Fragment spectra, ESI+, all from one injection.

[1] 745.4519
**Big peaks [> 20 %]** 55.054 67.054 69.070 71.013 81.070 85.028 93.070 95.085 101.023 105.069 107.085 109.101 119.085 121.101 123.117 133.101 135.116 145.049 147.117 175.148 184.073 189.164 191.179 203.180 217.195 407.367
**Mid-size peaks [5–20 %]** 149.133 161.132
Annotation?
Best ion formula, uncertain: C42H65O11+. CE 27.5.
Peak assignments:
- 407.367 C30H47+
- 217.195 C16H25+
- 203.180 C15H23+
- 191.179 C14H23+
- 189.164 C14H21+
- 184.073 C9H12O4+•
- 175.148 C13H19+
- 161.132 C12H17+
- 149.133 C11H17+
- 147.117 C11H15+
- 145.049 C6H9O4+
- 135.116 C10H15+
- 133.101 C10H13+
- 123.117 C9H15+
- 121.101 C9H13+
- 119.085 C9H11+
- 109.101 C8H13+
- 107.085 C8H11+
- 105.069 C8H9+
- 101.023 C4H5O3+
- 95.085 C7H11+
- 93.070 C7H9+
- 85.028 C4H5O2+
- 81.070 C6H9+
- 71.013 C3H3O2+
- 69.070 C5H9+
- 67.054 C5H7+
- 55.054 C4H7+

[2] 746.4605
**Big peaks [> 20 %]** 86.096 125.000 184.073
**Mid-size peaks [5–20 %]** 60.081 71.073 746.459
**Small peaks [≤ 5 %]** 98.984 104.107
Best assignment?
Tentatively the lipid PC 30:4;O3 (C38H68NO11P, [M+H]+). CE 27.5.
Peak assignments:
- 746.459 precursor
- 184.073 C5H15NO4P+
- 125.000 C2H6O4P+
- 86.096 C5H12N+
- 60.081 C3H10N+

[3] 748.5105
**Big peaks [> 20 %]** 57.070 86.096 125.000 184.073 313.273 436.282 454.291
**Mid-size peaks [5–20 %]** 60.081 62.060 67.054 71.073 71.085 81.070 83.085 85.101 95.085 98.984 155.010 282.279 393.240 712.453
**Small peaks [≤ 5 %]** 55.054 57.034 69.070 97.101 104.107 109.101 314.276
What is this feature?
Ion C39H75NO10P+, likely [M+H]+ of C39H74NO10P; structure open. Class: Glycerophospholipids. CE 27.5.
Peak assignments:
- 454.291 C21H45NO7P+
- 436.282 C21H43NO6P+
- 393.240 C19H38O6P+
- 313.273 C19H37O3+
- 282.279 C18H36NO+
- 184.073 C5H15NO4P+
- 155.010 C3H8O5P+
- 125.000 C2H6O4P+
- 109.101 C8H13+
- 98.984 H4O4P+
- 95.085 C7H11+
- 86.096 C5H12N+
- 85.101 C6H13+
- 83.085 C6H11+
- 81.070 C6H9+
- 71.085 C5H11+
- 69.070 C5H9+
- 67.054 C5H7+
- 62.060 C2H8NO+
- 60.081 C3H10N+
- 57.070 C4H9+
- 57.034 C3H5O+

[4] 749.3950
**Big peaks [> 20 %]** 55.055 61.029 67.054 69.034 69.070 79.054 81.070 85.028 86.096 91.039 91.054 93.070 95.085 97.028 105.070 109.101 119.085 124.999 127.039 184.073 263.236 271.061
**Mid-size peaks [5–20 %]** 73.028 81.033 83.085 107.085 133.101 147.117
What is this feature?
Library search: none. Tentative formulas, best first: C49H53N2O5+, score 0.22. By mass alone: 147.117 C11H15+, 133.101 C10H13+, 127.039 C6H7O3+, 119.085 C9H11+, 109.101 C8H13+, 107.085 C8H11+, 105.070 C8H9+, 97.028 C5H5O2+, 95.085 C7H11+, 93.070 C7H9+, 91.054 C7H7+, 91.039 C3H7O3+, 86.096 C5H12N+, 85.028 C4H5O2+, 83.085 C6H11+, 81.070 C6H9+, 81.033 C5H5O+, 79.054 C6H7+, 73.028 C3H5O2+, 69.070 C5H9+, 69.034 C4H5O+, 67.054 C5H7+, 61.029 C2H5O2+, 55.055 C4H7+. Often a marker: 91.054 (benzyl or tropylium); isomers are possible. CE 27.5.

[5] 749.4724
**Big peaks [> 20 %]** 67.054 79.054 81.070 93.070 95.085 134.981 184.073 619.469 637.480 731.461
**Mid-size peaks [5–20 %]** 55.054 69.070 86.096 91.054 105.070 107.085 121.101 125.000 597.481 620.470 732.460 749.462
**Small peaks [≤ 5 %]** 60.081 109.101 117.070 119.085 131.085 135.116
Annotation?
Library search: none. No confident formula. Neutral losses: H2O to 731.461. By mass alone: 121.101 C9H13+, 107.085 C8H11+, 105.070 C8H9+, 95.085 C7H11+, 93.070 C7H9+, 91.054 C7H7+, 86.096 C5H12N+, 81.070 C6H9+, 79.054 C6H7+, 69.070 C5H9+, 67.054 C5H7+, 55.054 C4H7+. CE 27.5.

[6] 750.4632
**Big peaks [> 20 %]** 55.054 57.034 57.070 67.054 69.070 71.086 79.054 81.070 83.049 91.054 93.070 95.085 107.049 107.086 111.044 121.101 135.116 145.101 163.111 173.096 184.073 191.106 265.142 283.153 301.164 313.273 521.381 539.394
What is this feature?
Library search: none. Tentative formulas, best first: C37H68NO14+, score 0.61. If C37H68NO14+: fragments: 539.394 C31H55O7+, 313.273 C19H37O3+, 301.164 C15H25O6+, 283.153 C15H23O5+, 265.142 C15H21O4+, 191.106 C12H15O2+, 173.096 C12H13O+, 163.111 C11H15O+, 145.101 C11H13+, 135.116 C10H15+, 121.101 C9H13+, 111.044 C6H7O2+, 107.086 C8H11+, 107.049 C7H7O+, 95.085 C7H11+, 93.070 C7H9+, 91.054 C7H7+, 83.049 C5H7O+, 81.070 C6H9+, 79.054 C6H7+, 71.086 C5H11+, 69.070 C5H9+, 67.054 C5H7+, 57.070 C4H9+, 57.034 C3H5O+, 55.054 C4H7+. CE 27.5.

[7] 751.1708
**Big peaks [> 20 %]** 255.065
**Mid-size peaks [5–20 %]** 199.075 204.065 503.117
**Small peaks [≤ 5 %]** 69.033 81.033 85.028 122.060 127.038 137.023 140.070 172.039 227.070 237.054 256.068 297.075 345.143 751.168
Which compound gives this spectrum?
Best ion formula, uncertain: C33H35O20+. CE 27.5.
Peak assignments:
- 751.168 precursor
- 503.117 C24H23O12+
- 255.065 C15H11O4+
- 199.075 C13H11O2+
- 85.028 C4H5O2+

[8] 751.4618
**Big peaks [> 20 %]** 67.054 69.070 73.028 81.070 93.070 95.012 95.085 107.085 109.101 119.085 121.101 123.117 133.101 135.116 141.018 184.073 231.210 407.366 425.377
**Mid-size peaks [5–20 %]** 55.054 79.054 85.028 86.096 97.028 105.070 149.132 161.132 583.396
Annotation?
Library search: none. No confident formula. By mass alone: 161.132 C12H17+, 149.132 C11H17+, 135.116 C10H15+, 133.101 C10H13+, 123.117 C9H15+, 121.101 C9H13+, 119.085 C9H11+, 109.101 C8H13+, 107.085 C8H11+, 105.070 C8H9+, 97.028 C5H5O2+, 95.085 C7H11+, 95.012 C5H3O2+, 93.070 C7H9+, 86.096 C5H12N+, 85.028 C4H5O2+, 81.070 C6H9+, 79.054 C6H7+, 73.028 C3H5O2+, 69.070 C5H9+, 67.054 C5H7+, 55.054 C4H7+. CE 27.5.

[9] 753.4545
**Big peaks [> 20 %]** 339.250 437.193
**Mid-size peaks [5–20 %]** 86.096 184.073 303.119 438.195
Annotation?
Best ion formula, uncertain: C42H66NaO10+. CE 27.5.
Peak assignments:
- 437.193 C24H30NaO6+
- 339.250 C18H36NaO4+
- 303.119 C15H20NaO5+

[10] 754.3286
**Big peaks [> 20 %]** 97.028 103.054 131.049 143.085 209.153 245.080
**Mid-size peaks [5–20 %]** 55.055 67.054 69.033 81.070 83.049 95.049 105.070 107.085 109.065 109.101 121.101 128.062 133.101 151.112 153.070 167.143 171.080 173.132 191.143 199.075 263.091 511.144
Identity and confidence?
Ion C36H52NO16+, likely [M+NH4]+ of C36H48O16; structure open. CE 27.5.
Peak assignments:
- 511.144 C23H27O13+
- 263.091 C14H15O5+
- 245.080 C14H13O4+
- 209.153 C13H21O2+
- 199.075 C13H11O2+
- 191.143 C13H19O+
- 173.132 C13H17+
- 171.080 C12H11O+
- 167.143 C11H19O+
- 153.070 C12H9+
- 151.112 C10H15O+
- 143.085 C11H11+
- 133.101 C10H13+
- 131.049 C9H7O+
- 121.101 C9H13+
- 109.101 C8H13+
- 109.065 C7H9O+
- 107.085 C8H11+
- 105.070 C8H9+
- 103.054 C8H7+
- 97.028 C5H5O2+
- 95.049 C6H7O+
- 83.049 C5H7O+
- 81.070 C6H9+
- 69.033 C4H5O+
- 67.054 C5H7+
- 55.055 C4H7+
Chance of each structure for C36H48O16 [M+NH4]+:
- 43% Phyllanthostatin 6, CC1COC2(CC1OC(=O)C=Cc1ccccc1)OC1CC(C(=O)OC3OC(CO)C(O)C(O)C3OC3OC(C)C(O)C(O)C3O)CCC1C21CO1
- 57% other

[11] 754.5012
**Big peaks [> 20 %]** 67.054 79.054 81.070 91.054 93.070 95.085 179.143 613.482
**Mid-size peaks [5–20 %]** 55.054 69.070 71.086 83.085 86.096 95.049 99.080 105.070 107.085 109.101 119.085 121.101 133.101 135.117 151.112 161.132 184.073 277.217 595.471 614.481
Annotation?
Best ion formula, uncertain: C41H73NO9P+. CE 27.5.
Peak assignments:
- 614.481 C39H67O3P+•
- 613.482 C39H65O5+
- 277.217 C18H29O2+
- 184.073 C5H15NO4P+
- 179.143 C12H19O+
- 161.132 C12H17+
- 151.112 C10H15O+
- 135.117 C10H15+
- 133.101 C10H13+
- 121.101 C9H13+
- 119.085 C9H11+
- 109.101 C8H13+
- 107.085 C8H11+
- 105.070 C8H9+
- 99.080 C6H11O+
- 95.085 C7H11+
- 95.049 C6H7O+
- 93.070 C7H9+
- 91.054 C7H7+
- 86.096 C5H12N+
- 83.085 C6H11+
- 81.070 C6H9+
- 79.054 C6H7+
- 71.086 C5H11+
- 69.070 C5H9+
- 67.054 C5H7+
- 55.054 C4H7+

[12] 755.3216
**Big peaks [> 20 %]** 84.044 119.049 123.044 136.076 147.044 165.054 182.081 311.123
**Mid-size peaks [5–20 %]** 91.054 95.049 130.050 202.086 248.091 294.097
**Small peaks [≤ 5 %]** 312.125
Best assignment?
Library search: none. No confident formula. By mass alone: 136.076 C8H10NO+, 130.050 C5H8NO3+, 123.044 C7H7O2+, 95.049 C6H7O+, 91.054 C7H7+, 84.044 C4H6NO+. Often a marker: 136.076 (tyrosine immonium), 84.044 (glutamate or glutamine fragment); isomers are possible. CE 27.5.

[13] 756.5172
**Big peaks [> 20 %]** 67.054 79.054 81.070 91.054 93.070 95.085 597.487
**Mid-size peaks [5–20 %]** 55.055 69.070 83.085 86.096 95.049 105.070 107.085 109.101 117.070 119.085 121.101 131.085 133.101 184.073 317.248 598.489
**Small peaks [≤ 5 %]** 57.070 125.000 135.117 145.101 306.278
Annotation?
Ion C41H75NO9P+, likely [M+H]+ of C41H74NO9P; structure open. CE 27.5.
Peak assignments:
- 597.487 C39H65O4+
- 317.248 C21H33O2+
- 306.278 C20H36NO+
- 184.073 C5H15NO4P+
- 145.101 C11H13+
- 135.117 C10H15+
- 133.101 C10H13+
- 131.085 C10H11+
- 125.000 C2H6O4P+
- 121.101 C9H13+
- 119.085 C9H11+
- 117.070 C9H9+
- 109.101 C8H13+
- 107.085 C8H11+
- 105.070 C8H9+
- 95.085 C7H11+
- 95.049 C6H7O+
- 93.070 C7H9+
- 91.054 C7H7+
- 86.096 C5H12N+
- 83.085 C6H11+
- 81.070 C6H9+
- 79.054 C6H7+
- 69.070 C5H9+
- 67.054 C5H7+
- 57.070 C4H9+
- 55.055 C4H7+

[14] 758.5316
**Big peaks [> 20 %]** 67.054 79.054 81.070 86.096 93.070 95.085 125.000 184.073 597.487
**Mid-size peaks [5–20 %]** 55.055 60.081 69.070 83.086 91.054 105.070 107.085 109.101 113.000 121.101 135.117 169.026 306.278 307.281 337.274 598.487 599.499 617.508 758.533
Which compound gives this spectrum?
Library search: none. Tentative formulas, best first: C41H77NO9P+, score 0.80. If right, neutral C41H76NO9P, [M+H]+. If C41H77NO9P+: main product ions: 337.274 C21H37O3+, 306.278 C20H36NO+, 184.073 C5H15NO4P+, 169.026 C4H10O5P+, 135.117 C10H15+, 125.000 C2H6O4P+, 121.101 C9H13+, 113.000 CH6O4P+, 109.101 C8H13+, 107.085 C8H11+, 105.070 C8H9+, 95.085 C7H11+, 93.070 C7H9+, 91.054 C7H7+, 86.096 C5H12N+, 83.086 C6H11+, 81.070 C6H9+, 79.054 C6H7+, 69.070 C5H9+, 67.054 C5H7+, 60.081 C3H10N+, 55.055 C4H7+. CE 27.5.

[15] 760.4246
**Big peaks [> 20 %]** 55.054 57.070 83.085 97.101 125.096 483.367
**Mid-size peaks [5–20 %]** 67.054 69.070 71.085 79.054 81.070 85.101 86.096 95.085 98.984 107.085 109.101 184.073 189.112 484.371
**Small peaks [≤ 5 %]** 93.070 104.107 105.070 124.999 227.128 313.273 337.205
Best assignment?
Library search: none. No confident formula. By mass alone: 125.096 C8H13O+, 109.101 C8H13+, 107.085 C8H11+, 97.101 C7H13+, 95.085 C7H11+, 86.096 C5H12N+, 85.101 C6H13+, 83.085 C6H11+, 81.070 C6H9+, 79.054 C6H7+, 71.085 C5H11+, 69.070 C5H9+, 67.054 C5H7+, 57.070 C4H9+, 55.054 C4H7+. CE 27.5.

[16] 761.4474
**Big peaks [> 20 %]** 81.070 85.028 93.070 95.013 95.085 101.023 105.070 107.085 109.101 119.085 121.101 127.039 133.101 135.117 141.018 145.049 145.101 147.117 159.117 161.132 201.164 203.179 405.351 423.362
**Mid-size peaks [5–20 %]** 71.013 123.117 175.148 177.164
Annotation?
Best ion formula, uncertain: C42H65O12+. CE 27.5.
Peak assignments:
- 423.362 C30H47O+
- 405.351 C30H45+
- 203.179 C15H23+
- 201.164 C15H21+
- 177.164 C13H21+
- 175.148 C13H19+
- 161.132 C12H17+
- 159.117 C12H15+
- 147.117 C11H15+
- 145.101 C11H13+
- 145.049 C6H9O4+
- 141.018 C6H5O4+
- 135.117 C10H15+
- 133.101 C10H13+
- 127.039 C6H7O3+
- 123.117 C9H15+
- 121.101 C9H13+
- 119.085 C9H11+
- 109.101 C8H13+
- 107.085 C8H11+
- 105.070 C8H9+
- 101.023 C4H5O3+
- 95.085 C7H11+
- 95.013 C5H3O2+
- 93.070 C7H9+
- 85.028 C4H5O2+
- 81.070 C6H9+
- 71.013 C3H3O2+

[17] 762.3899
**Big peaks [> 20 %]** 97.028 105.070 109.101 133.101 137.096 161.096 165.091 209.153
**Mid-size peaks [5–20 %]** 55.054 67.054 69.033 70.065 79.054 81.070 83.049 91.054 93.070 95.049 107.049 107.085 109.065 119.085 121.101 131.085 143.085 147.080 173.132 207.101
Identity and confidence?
Ion C36H60NO16+, likely [M+NH4]+ of C36H56O16; structure open. CE 27.5.
Peak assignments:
- 209.153 C13H21O2+
- 207.101 C12H15O3+
- 173.132 C13H17+
- 165.091 C10H13O2+
- 161.096 C11H13O+
- 147.080 C10H11O+
- 143.085 C11H11+
- 137.096 C9H13O+
- 133.101 C10H13+
- 131.085 C10H11+
- 121.101 C9H13+
- 119.085 C9H11+
- 109.101 C8H13+
- 109.065 C7H9O+
- 107.085 C8H11+
- 107.049 C7H7O+
- 105.070 C8H9+
- 97.028 C5H5O2+
- 95.049 C6H7O+
- 93.070 C7H9+
- 91.054 C7H7+
- 83.049 C5H7O+
- 81.070 C6H9+
- 79.054 C6H7+
- 69.033 C4H5O+
- 67.054 C5H7+
- 55.054 C4H7+

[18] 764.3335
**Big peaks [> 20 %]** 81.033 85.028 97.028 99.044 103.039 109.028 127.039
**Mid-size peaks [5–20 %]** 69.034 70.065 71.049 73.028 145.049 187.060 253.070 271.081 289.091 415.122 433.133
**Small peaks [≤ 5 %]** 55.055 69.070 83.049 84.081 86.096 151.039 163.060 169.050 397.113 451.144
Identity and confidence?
Ion C34H54NO18+, likely [M+NH4]+ of C34H50O18; structure open. CE 27.5.
Peak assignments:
- 433.133 C18H25O12+
- 415.122 C18H23O11+
- 397.113 C18H21O10+
- 289.091 C12H17O8+
- 271.081 C12H15O7+
- 253.070 C12H13O6+
- 187.060 C8H11O5+
- 151.039 C8H7O3+
- 145.049 C6H9O4+
- 127.039 C6H7O3+
- 109.028 C6H5O2+
- 103.039 C4H7O3+
- 99.044 C5H7O2+
- 97.028 C5H5O2+
- 85.028 C4H5O2+
- 81.033 C5H5O+
- 73.028 C3H5O2+
- 71.049 C4H7O+
- 69.034 C4H5O+

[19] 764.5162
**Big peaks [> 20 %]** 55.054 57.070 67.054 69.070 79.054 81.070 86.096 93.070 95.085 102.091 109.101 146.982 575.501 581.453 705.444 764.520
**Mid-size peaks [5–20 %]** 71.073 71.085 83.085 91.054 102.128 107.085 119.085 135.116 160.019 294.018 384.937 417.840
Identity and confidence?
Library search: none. No confident formula. Neutral losses: C3H9N to 705.444. By mass alone: 135.116 C10H15+, 119.085 C9H11+, 109.101 C8H13+, 107.085 C8H11+, 102.128 C6H16N+, 102.091 C5H12NO+, 95.085 C7H11+, 93.070 C7H9+, 91.054 C7H7+, 86.096 C5H12N+, 83.085 C6H11+, 81.070 C6H9+, 79.054 C6H7+, 71.085 C5H11+, 69.070 C5H9+, 67.054 C5H7+, 57.070 C4H9+, 55.054 C4H7+. Often a marker: 86.096 (leucine or isoleucine immonium); isomers are possible. CE 27.5.

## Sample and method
Species named by the depositors: Glycine max
Mass spectrometer: Q Exactive
Project: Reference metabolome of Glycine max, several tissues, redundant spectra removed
